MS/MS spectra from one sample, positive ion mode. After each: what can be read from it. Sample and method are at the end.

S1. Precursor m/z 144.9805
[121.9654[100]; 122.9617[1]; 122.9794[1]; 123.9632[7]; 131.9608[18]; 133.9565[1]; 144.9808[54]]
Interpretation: Ion formula probably C2H7ClO3P+. A better scan would help confirm this. Much of the strong signal is not assigned to this ion. RT 12.0 min.

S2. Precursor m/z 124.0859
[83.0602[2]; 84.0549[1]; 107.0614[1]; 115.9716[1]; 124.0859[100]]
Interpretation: Peaks explained: 107.0614 C6H7N2+, 84.0549 C3H6N3+, 83.0602 C4H7N2+. Ion formula probably C6H10N3+. Estimated probability 0.52. RT 12.4 min.

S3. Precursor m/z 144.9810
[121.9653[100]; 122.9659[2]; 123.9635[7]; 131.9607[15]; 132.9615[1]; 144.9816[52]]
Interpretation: Reads as inorganic or metal-containing ion. Estimated probability 0.80. RT 12.7 min.

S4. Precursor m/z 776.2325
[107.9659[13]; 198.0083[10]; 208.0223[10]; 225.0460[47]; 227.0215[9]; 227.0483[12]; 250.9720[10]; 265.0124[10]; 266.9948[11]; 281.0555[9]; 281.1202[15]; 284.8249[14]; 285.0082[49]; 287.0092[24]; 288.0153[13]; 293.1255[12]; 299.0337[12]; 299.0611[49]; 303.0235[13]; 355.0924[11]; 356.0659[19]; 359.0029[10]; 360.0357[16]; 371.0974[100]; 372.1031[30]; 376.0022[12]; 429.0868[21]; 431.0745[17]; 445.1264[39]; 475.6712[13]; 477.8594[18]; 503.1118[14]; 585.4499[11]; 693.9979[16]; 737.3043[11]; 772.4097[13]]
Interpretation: Reads as siloxane background ion. A better scan would help confirm this. Estimated probability 0.93. RT 12.7 min.

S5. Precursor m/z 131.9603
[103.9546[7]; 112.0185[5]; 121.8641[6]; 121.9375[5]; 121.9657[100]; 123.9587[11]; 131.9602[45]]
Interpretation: Reads as inorganic or metal-containing ion. Estimated probability 0.80. RT 12.9 min.

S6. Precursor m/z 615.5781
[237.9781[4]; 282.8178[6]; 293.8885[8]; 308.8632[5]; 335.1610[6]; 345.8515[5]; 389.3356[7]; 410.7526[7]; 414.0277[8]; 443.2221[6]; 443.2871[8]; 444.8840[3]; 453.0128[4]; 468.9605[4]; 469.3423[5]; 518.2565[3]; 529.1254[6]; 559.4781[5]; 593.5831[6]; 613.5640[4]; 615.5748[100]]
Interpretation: Ion formula probably C38H76N2NaO2+. This ion alone may not settle the call. RT 13.0 min.

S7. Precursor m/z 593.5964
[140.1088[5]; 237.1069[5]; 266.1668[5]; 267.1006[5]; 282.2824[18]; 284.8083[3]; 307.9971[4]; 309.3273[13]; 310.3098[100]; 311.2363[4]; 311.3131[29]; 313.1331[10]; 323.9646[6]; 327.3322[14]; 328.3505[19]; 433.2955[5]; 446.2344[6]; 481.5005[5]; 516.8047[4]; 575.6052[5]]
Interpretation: Likely formula C38H76N2O2 ([M+H]+, ion C38H77N2O2+). A better scan would help confirm this. Estimated probability 0.71. RT 13.0 min.
Chance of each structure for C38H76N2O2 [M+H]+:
  0.32 CCCCCCCCCCCCCCCCCC(=O)NCCNC(=O)CCCCCCCCCCCCCCCCC
  0.07 CC(C)CCCCCCCCCCCCCCC(=O)NCCNC(=O)CCCCCCCCCCCCCCC(C)C
  0.03 CCCCCCCCCCCCCCCC(C)C(=O)NCCNC(=O)C(C)CCCCCCCCCCCCCCC
  0.58 something else

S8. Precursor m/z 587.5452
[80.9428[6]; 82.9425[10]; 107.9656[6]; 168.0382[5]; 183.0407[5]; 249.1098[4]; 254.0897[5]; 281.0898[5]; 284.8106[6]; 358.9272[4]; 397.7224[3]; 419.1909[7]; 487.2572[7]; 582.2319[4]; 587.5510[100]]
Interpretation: Ion formula probably C36H72N2NaO2+. This ion alone may not settle the call. RT 13.1 min.

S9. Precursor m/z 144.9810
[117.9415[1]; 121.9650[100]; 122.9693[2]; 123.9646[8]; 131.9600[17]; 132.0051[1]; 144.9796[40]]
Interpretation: Reads as inorganic or metal-containing ion. Estimated probability 0.80. RT 13.1 min.

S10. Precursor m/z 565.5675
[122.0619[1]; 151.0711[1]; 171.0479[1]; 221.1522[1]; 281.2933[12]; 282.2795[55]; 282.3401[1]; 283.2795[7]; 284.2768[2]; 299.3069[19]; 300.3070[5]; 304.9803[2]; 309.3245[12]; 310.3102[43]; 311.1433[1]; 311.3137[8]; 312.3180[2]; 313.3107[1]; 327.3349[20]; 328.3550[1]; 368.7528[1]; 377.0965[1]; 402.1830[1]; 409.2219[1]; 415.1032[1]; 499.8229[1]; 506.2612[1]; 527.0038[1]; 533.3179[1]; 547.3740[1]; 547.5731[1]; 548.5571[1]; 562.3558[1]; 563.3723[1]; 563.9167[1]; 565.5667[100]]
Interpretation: Assigned ions: 327.3349 C20H43N2O+, 310.3102 C20H40NO+, 299.3069 C18H39N2O+, 282.2795 C18H36NO+. [M+H]+ of C36H72N2O2; probably N-[2-(hexadecanoylamino)ethyl]octadecanamide, CCCCCCCCCCCCCCCCCC(=O)NCCNC(=O)CCCCCCCCCCCCCCC or a near isomer. Estimated probability 0.72. RT 13.1 min.
Chance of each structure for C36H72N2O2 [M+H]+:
  0.72 N-[2-(hexadecanoylamino)ethyl]octadecanamide, CCCCCCCCCCCCCCCCCC(=O)NCCNC(=O)CCCCCCCCCCCCCCC
  0.28 something else

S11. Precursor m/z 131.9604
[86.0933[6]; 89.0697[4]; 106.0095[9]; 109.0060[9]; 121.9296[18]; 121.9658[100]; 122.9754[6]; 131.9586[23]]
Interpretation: Reads as inorganic or metal-containing ion. A better scan would help confirm this. Estimated probability 0.57. RT 13.2 min.

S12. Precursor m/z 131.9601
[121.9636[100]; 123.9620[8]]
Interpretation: Reads as inorganic or metal-containing ion. A better scan would help confirm this. Estimated probability 0.66. RT 13.5 min.

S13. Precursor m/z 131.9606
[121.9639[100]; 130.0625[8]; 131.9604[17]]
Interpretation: Reads as inorganic or metal-containing ion. A better scan would help confirm this. Estimated probability 0.78. RT 13.7 min.

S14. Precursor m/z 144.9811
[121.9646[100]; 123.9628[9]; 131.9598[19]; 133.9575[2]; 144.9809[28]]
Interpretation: Reads as inorganic or metal-containing ion. Estimated probability 0.80. RT 13.8 min.

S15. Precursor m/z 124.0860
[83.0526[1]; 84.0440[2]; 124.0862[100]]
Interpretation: The ion is C6H10N3+. A better scan would help confirm this. RT 14.0 min.

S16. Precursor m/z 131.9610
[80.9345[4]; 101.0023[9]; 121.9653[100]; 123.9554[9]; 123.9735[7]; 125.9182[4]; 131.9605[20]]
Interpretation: Reads as inorganic or metal-containing ion. A better scan would help confirm this. Estimated probability 0.76. RT 14.1 min.

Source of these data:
Organism or sample type: Citrus sinensis
Mass spectrometer: maXis 4G
Preparation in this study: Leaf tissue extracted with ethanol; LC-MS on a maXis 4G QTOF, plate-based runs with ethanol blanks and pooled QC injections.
Sample: extract: ethanol; strain: Valencia orange; material: leaf
Data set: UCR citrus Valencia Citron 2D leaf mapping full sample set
